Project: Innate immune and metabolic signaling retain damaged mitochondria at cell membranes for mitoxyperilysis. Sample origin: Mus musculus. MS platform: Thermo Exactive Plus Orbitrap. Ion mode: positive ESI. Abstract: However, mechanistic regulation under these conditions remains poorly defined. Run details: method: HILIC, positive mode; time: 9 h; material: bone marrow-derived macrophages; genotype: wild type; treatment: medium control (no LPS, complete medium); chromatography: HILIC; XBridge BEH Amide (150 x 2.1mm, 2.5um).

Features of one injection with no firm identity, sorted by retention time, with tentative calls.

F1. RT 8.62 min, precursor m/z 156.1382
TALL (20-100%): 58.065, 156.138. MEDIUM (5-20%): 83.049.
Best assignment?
Likely Triacetonamine, CC1(C)CC(=O)CC(C)(C)N1 (C9H17NO, [M+H]+). Likely class: Piperidines.
Peak formulas, by exact mass: 156.138 = C9H18NO+ precursor | 83.049 = C5H7O+ | 58.065 = C3H8N+
Possible structures for C9H17NO [M+H]+ (probability): Triacetonamine, CC1(C)CC(=O)CC(C)(C)N1 (85%) | other (15%)

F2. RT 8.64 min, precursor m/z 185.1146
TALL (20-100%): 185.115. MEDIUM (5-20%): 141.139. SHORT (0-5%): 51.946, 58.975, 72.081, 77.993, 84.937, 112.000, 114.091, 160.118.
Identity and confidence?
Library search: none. Formula: undetermined. Fragments with one fitting formula: 114.091 C6H12NO+.

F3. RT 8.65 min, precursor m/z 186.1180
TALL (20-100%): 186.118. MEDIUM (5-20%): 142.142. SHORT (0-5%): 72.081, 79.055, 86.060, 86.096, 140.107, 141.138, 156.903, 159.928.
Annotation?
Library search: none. Formula: undetermined. Fragments with one fitting formula: 141.138 C8H17N2+.
